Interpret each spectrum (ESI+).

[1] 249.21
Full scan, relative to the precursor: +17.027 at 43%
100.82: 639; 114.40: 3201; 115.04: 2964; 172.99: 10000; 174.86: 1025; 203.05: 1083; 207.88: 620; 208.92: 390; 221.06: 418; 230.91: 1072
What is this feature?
Ion formula probably C13H29O4+. The call may need more than this one scan. It comes off at 1681 s. CE 35.

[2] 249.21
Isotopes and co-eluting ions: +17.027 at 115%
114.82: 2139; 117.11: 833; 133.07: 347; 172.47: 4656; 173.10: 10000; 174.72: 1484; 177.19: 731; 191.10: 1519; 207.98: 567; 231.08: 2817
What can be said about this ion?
Ion formula probably C13H29O4+. The call may need more than this one scan. It comes off at 2262 s. CE 35.

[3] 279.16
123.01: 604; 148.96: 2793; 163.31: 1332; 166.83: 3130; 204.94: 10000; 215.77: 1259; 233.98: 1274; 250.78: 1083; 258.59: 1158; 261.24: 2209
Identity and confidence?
Ion formula probably C16H23O4+. The call may need more than this one scan. It comes off at 2197 s. CE 35.

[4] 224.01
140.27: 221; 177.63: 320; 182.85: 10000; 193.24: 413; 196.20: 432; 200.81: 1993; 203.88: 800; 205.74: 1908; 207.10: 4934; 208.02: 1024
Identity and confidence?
Reads as inorganic or metal-containing ion. A better scan would help confirm this. The spectrum may be mixed. It comes off at 2356 s. CE 35.

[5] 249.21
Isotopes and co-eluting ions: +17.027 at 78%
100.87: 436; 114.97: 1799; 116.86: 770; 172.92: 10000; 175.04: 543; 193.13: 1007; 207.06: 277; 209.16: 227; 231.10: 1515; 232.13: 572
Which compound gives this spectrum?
Ion formula probably C13H29O4+. The call may need more than this one scan. It comes off at 1983 s. CE 35.

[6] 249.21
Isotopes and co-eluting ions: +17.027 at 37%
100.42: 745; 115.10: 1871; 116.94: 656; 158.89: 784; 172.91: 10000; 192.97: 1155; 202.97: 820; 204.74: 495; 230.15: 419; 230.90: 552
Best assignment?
Ion formula probably C13H29O4+. The call may need more than this one scan. It comes off at 1955 s. CE 35.

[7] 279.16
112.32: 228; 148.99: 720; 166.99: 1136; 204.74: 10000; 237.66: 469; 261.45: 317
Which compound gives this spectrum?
Ion formula probably C16H23O4+. The call may need more than this one scan. It comes off at 2011 s. CE 35.

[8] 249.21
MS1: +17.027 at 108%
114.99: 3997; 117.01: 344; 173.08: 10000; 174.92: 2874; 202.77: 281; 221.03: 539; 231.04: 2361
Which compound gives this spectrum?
Ion formula probably C13H29O4+. The call may need more than this one scan. It comes off at 2211 s. CE 35.

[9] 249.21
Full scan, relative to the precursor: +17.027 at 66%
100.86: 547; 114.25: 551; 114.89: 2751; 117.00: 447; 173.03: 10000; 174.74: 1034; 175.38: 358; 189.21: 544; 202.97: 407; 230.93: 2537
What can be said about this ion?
Ion formula probably C13H29O4+. The call may need more than this one scan. It comes off at 2312 s. CE 35.

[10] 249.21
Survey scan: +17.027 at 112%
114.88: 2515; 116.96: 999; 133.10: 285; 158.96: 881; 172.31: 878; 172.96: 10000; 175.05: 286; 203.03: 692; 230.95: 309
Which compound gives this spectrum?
Ion formula probably C13H29O4+. The call may need more than this one scan. It comes off at 1904 s. CE 35.

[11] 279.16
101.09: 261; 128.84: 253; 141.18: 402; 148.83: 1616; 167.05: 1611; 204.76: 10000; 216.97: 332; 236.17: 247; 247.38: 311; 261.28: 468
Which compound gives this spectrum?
Ion formula probably C16H23O4+. The call may need more than this one scan. It comes off at 2384 s. CE 35.

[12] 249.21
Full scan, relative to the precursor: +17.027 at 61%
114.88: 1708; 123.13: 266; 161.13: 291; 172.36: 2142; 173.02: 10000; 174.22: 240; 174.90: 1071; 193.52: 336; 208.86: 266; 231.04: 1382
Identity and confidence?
Ion formula probably C13H29O4+. The call may need more than this one scan. It comes off at 1755 s. CE 35.

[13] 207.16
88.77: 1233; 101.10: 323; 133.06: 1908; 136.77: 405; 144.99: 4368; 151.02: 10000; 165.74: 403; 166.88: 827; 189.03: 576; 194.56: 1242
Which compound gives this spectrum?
Ion formula probably C10H23O4+. The call may need more than this one scan. The spectrum may be mixed. It comes off at 2353 s. CE 35.

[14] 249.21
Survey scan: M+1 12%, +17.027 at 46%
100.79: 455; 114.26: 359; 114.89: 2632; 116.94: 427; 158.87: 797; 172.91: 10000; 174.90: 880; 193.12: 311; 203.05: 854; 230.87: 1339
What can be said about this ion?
Ion formula probably C13H29O4+. The call may need more than this one scan. It comes off at 1632 s. CE 35.

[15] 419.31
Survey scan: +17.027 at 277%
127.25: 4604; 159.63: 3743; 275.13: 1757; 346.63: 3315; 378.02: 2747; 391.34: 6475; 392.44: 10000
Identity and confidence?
Ion formula probably C26H43O4+. The call may need more than this one scan. It comes off at 1840 s. CE 35.

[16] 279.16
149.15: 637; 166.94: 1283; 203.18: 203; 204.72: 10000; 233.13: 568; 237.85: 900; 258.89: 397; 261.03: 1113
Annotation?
Ion formula probably C16H23O4+. The call may need more than this one scan. It comes off at 1643 s. CE 35.

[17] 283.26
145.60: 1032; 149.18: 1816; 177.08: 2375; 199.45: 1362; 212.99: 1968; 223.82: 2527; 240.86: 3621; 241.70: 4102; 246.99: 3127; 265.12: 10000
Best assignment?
Ion formula probably C18H35O2+. The call may need more than this one scan. The spectrum may be mixed. It comes off at 1828 s. CE 35.

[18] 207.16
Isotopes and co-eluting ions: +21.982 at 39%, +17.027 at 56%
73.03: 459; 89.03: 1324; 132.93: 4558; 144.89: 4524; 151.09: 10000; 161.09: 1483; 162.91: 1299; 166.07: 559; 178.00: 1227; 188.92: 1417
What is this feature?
Ion formula probably C10H23O4+. The call may need more than this one scan. It comes off at 1991 s. CE 35.

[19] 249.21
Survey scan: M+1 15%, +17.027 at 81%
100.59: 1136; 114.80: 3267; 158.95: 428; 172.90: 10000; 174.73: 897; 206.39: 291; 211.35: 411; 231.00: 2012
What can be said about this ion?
Ion formula probably C13H29O4+. The call may need more than this one scan. It comes off at 1879 s. CE 35.

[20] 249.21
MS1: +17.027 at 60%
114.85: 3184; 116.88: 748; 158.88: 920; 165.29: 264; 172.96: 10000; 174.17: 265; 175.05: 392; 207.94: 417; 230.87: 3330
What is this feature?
Ion formula probably C13H29O4+. The call may need more than this one scan. It comes off at 2084 s. CE 35.

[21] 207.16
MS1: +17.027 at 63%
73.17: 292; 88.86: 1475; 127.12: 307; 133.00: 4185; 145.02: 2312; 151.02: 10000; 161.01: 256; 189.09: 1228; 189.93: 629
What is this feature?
Ion formula probably C10H23O4+. The call may need more than this one scan. It comes off at 1852 s. CE 35.

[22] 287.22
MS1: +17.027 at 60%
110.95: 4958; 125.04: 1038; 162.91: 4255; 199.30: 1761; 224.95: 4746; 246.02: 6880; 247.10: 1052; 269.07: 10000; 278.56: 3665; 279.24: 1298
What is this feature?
Ion formula probably C16H31O4+. A better scan would help confirm this. It comes off at 1663 s. CE 35.

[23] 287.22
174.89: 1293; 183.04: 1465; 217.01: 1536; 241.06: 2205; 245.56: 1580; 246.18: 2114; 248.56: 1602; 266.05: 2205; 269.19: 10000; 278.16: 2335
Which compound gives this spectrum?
Ion formula probably C16H31O4+. The call may need more than this one scan. It comes off at 2361 s. CE 35.

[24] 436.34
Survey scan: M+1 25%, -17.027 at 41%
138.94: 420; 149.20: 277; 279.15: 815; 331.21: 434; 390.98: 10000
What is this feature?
Ion formula probably C26H46NO4+. The call may need more than this one scan. It comes off at 1914 s. CE 35.

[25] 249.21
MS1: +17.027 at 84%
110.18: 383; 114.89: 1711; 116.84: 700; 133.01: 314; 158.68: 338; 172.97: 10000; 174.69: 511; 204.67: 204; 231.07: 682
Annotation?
Ion formula probably C13H29O4+. The call may need more than this one scan. It comes off at 2133 s. CE 35.

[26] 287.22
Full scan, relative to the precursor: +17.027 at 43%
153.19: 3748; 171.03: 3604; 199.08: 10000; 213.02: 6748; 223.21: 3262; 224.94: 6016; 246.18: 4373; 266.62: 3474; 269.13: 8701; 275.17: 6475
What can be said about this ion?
Ion formula probably C16H31O4+. The call may need more than this one scan. It comes off at 1711 s. CE 35.

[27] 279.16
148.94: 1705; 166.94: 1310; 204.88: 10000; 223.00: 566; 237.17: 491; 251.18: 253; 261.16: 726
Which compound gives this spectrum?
Ion formula probably C16H23O4+. The call may need more than this one scan. The spectrum may be mixed. It comes off at 2116 s. CE 35.

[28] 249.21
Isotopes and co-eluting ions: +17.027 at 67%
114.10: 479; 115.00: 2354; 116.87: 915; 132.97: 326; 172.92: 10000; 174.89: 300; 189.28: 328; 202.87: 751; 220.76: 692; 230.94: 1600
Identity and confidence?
Ion formula probably C13H29O4+. The call may need more than this one scan. It comes off at 2189 s. CE 35.

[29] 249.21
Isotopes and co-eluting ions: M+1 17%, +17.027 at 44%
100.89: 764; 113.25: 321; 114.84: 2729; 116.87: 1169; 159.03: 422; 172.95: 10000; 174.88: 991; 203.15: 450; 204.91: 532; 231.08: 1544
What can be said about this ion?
Ion formula probably C13H29O4+. The call may need more than this one scan. It comes off at 1832 s. CE 35.

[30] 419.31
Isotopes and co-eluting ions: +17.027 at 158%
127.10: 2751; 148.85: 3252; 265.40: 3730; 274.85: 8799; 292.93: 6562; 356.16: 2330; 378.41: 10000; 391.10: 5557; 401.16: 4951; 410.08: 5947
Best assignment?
Ion formula probably C26H43O4+. The call may need more than this one scan. It comes off at 2337 s. CE 35.

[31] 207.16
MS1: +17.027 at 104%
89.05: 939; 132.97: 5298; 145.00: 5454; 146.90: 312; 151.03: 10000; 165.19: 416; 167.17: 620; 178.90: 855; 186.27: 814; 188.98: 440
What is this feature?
Ion formula probably C10H23O4+. The call may need more than this one scan. It comes off at 2028 s. CE 35.

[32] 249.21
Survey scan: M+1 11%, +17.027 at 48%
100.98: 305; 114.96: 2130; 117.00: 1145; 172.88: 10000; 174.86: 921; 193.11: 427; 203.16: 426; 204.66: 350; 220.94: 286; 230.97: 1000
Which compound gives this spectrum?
Ion formula probably C13H29O4+. The call may need more than this one scan. It comes off at 1731 s. CE 35.

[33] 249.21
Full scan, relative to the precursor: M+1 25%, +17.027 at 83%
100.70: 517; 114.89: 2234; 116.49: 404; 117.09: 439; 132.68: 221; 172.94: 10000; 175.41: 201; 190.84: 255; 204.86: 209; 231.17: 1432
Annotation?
Ion formula probably C13H29O4+. The call may need more than this one scan. It comes off at 2032 s. CE 35.

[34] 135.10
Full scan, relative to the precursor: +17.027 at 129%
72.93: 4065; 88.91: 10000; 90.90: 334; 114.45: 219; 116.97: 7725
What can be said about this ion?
Ion formula probably C6H15O3+. The call may need more than this one scan. It comes off at 1990 s. CE 35.

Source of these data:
Instrument: LTQ-FT (Thermo Fisher Scientific)
This injection: a blank or control run
Dataset: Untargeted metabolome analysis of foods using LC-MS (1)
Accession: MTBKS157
